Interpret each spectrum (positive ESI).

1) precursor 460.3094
strong (>30%): 89.0593 [C4H9O2+] 133.0856 [C6H13O3+]
medium (5-30%): 103.0385 [C4H7O3+] 107.0698 [C4H11O3+] 177.1118 [C8H17O4+] 415.2524 [C18H39O10+]
weak (<5%): 87.0438 [C4H7O2+]
What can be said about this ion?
[M+NH4]+ of C20H42O10; best candidate, uncertain: PEG-10EO, CCOCCOCCOCCOCCOCCOCCOCCOCCOCCO. Class: Organooxygen compounds. Estimated probability 0.54. Eluted at 284 s.
Chance of each structure for C20H42O10 [M+NH4]+: 54% PEG-10EO, CCOCCOCCOCCOCCOCCOCCOCCOCCOCCO; 46% not listed

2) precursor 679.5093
strong (>30%): 147.0912 [C9H11N2+]
medium (5-30%): 148.0955 340.2625 [C23H34NO+] 359.1001 457.7273 624.8550
weak (<5%): 82.9505 116.0414 134.9559 141.8560 151.0856 [C8H11N2O+] 174.8362 181.2216 262.7303 273.8466 292.9129 311.0219 322.2499 340.1777 347.0705 496.0613 592.8727 596.0250 654.2699
Best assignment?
[2M+H]+ of C18H33N3O3; best candidate, uncertain: O=C1CCCCCNC(=O)CCCCCNC(=O)CCCCCN1. Another ion of the same compound would help confirm this. Estimated probability 0.54. Eluted at 265 s.

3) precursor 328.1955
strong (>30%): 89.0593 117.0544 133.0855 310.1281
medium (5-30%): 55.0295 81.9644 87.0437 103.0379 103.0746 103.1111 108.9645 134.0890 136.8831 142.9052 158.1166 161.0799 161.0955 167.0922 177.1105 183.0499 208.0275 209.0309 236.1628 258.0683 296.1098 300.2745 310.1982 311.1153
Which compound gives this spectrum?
Low-mass fragments fit 167.0922 C7H11N4O+, 133.0855 C6H13O3+, 117.0544 C5H9O3+, 103.1111 C6H15O+, 89.0593 C4H9O2+, 87.0437 C4H7O2+. Commonly read as 133.0855 (polyethylene glycol unit), 89.0593 (polyethylene glycol unit), though other structures fit. Eluted at 265 s.

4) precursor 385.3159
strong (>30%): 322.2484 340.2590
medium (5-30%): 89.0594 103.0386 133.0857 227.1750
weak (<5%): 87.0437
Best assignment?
Ranked ion formulas (unconfirmed): C20H41N4O3+ (92% of fragment height). If right, neutral C20H40N4O3, [M+H]+. If C20H41N4O3+: peaks explained: 340.2590 C18H34N3O3+, 322.2484 C18H32N3O2+, 227.1750 C12H23N2O2+, 103.0386 C4H7O3+. Neutral losses: C2H7N to 340.2590. Eluted at 262 s.

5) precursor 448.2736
strong (>30%): 87.0438 [C4H7O2+]
medium (5-30%): 89.0594 [C4H9O2+] 113.0595 [C6H9O2+] 131.0701 [C6H11O3+] 133.0857 [C6H13O3+] 157.0857 [C8H13O3+] 175.0962 [C8H15O4+] 177.1119 [C8H17O4+]
weak (<5%): 73.0282 95.0488 117.0907 219.1226 [C10H19O5+] 430.1524
What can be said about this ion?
Best ion formula, uncertain: C18H42NO11+. Estimated probability 0.66. Eluted at 263 s.

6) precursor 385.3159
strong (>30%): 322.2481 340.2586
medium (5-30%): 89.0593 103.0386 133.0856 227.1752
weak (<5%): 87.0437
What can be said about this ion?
Ranked ion formulas (unconfirmed): C20H41N4O3+ (88% of fragment height). If right, neutral C20H40N4O3, [M+H]+. If C20H41N4O3+: assigned ions: 340.2586 C18H34N3O3+, 322.2481 C18H32N3O2+, 227.1752 C12H23N2O2+, 103.0386 C4H7O3+, 87.0437 C4H7O2+. Neutral losses: C2H7N to 340.2586. Eluted at 273 s.

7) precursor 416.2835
strong (>30%): 89.0593 [C4H9O2+] 103.0386 [C4H7O3+] 133.0856 [C6H13O3+] 177.1117 [C8H17O4+]
medium (5-30%): 87.0436 [C4H7O2+] 103.0748 [C5H11O2+] 107.0697 [C4H11O3+] 131.0703 [C6H11O3+] 147.0648 [C6H11O4+] 371.2267 [C16H35O9+]
weak (<5%): 163.0962 [C7H15O4+] 191.0912 [C8H15O5+] 207.1220 221.1381 [C10H21O5+] 235.1176 283.1745 327.2005 335.1118
Annotation?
Ion C18H42NO9+, likely [M+NH4]+ of C18H38O9; structure open. Class: Organooxygen compounds. Estimated probability 0.76. Eluted at 270 s.

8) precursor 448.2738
strong (>30%): 87.0438 [C4H7O2+]
medium (5-30%): 89.0594 [C4H9O2+] 113.0595 [C6H9O2+] 131.0701 [C6H11O3+] 133.0858 [C6H13O3+] 157.0856 [C8H13O3+] 175.0965 [C8H15O4+] 177.1121 [C8H17O4+]
weak (<5%): 95.0488 117.0907 201.1124 219.1224
Best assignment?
Best ion formula, uncertain: C18H42NO11+. Estimated probability 0.66. Eluted at 263 s.

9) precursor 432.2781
strong (>30%): 89.0593 [C4H9O2+ (*CCOCCO)] 133.0856 [C6H13O3+ (*CCOCCOCCO)]
medium (5-30%): 107.0700 [C4H11O3+ (*OCCOCCO)] 177.1118 [C8H17O4+ (*CCOCCOCCOCCO)]
weak (<5%): 87.0437 [C4H7O2+] 131.0699 415.2531 [C18H39O10+]
What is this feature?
Likely Nonaethylene glycol, OCCOCCOCCOCCOCCOCCOCCOCCOCCO (C18H38O10, [M+NH4]+). Class: Organooxygen compounds. Estimated probability 0.88. Eluted at 283 s.
Chance of each structure for C18H38O10 [M+NH4]+: 88% Nonaethylene glycol, OCCOCCOCCOCCOCCOCCOCCOCCOCCO; 12% not listed

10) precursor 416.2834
strong (>30%): 89.0594 [C4H9O2+] 103.0386 [C4H7O3+] 133.0857 [C6H13O3+] 177.1119 [C8H17O4+]
medium (5-30%): 87.0437 [C4H7O2+] 103.0751 [C5H11O2+] 107.0700 [C4H11O3+] 131.0701 [C6H11O3+] 147.0651 [C6H11O4+] 163.0961 [C7H15O4+] 191.0905 [C8H15O5+] 327.2003 [C14H31O8+] 371.2271 [C16H35O9+]
weak (<5%): 147.1018 175.0960 207.1219 [C9H19O5+] 221.1376 [C10H21O5+] 235.1172 239.1481 283.1737 363.1388 381.1175
Best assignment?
Ion C18H42NO9+, likely [M+NH4]+ of C18H38O9; structure open. Estimated probability 0.76. Eluted at 259 s.

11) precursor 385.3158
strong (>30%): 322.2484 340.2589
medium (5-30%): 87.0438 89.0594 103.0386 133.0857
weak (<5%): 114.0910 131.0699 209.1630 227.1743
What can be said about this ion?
Neutral losses: C2H7N to 340.2589. Low-mass fragments fit 133.0857 C6H13O3+, 103.0386 C4H7O3+, 89.0594 C4H9O2+, 87.0438 C4H7O2+. Eluted at 274 s.

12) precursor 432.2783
strong (>30%): 89.0594 [C4H9O2+ (*CCOCCO)] 133.0857 [C6H13O3+ (*CCOCCOCCO)]
medium (5-30%): 87.0437 [C4H7O2+] 107.0700 [C4H11O3+ (*OCCOCCO)] 177.1119 [C8H17O4+ (*CCOCCOCCOCCO)]
weak (<5%): 131.0702 415.2531 [C18H39O10+]
Identity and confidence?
Likely Nonaethylene glycol, OCCOCCOCCOCCOCCOCCOCCOCCOCCO (C18H38O10, [M+NH4]+). Class: Organooxygen compounds. Estimated probability 0.87. Eluted at 272 s.
Chance of each structure for C18H38O10 [M+NH4]+: 87% Nonaethylene glycol, OCCOCCOCCOCCOCCOCCOCCOCCOCCO; 13% not listed

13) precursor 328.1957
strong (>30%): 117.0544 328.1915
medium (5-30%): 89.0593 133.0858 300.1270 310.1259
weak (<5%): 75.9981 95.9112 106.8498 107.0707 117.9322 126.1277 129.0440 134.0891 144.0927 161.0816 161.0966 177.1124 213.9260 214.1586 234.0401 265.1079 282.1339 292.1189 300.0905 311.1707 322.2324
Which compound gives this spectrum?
Ranked ion formulas (unconfirmed): C13H30NO8+ (29% of fragment height). Low-mass fragments fit 133.0858 C6H13O3+, 126.1277 C8H16N+, 117.0544 C5H9O3+, 89.0593 C4H9O2+. Commonly read as 133.0858 (polyethylene glycol unit), 89.0593 (polyethylene glycol unit), though other structures fit. Eluted at 264 s.

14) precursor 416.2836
strong (>30%): 89.0593 [C4H9O2+] 103.0386 [C4H7O3+] 133.0856 [C6H13O3+] 177.1117 [C8H17O4+]
medium (5-30%): 87.0436 [C4H7O2+] 103.0752 [C5H11O2+] 107.0698 [C4H11O3+] 131.0701 [C6H11O3+] 147.0649 [C6H11O4+] 371.2263 [C16H35O9+]
weak (<5%): 163.0957 191.0916 221.1377 283.1750 [C12H27O7+] 327.2007 [C14H31O8+]
What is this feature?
Ion C18H42NO9+, likely [M+NH4]+ of C18H38O9; structure open. Class: Organooxygen compounds. Estimated probability 0.76. Eluted at 271 s.

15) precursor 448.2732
strong (>30%): 87.0437 [C4H7O2+]
medium (5-30%): 89.0593 [C4H9O2+] 113.0594 [C6H9O2+] 131.0700 [C6H11O3+] 133.0857 [C6H13O3+] 157.0858 [C8H13O3+] 175.0961 [C8H15O4+] 177.1119 [C8H17O4+]
weak (<5%): 95.0488 117.0905 219.1225
Best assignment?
Best ion formula, uncertain: C18H42NO11+. Estimated probability 0.66. Eluted at 279 s.

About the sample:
Source given for the study: environmental samples
Mass spectrometer: LTQ Orbitrap Elite
Material: bulk seawater dissolved organic matter
Extract: solid phase extraction, PPL 200 mg
Dataset: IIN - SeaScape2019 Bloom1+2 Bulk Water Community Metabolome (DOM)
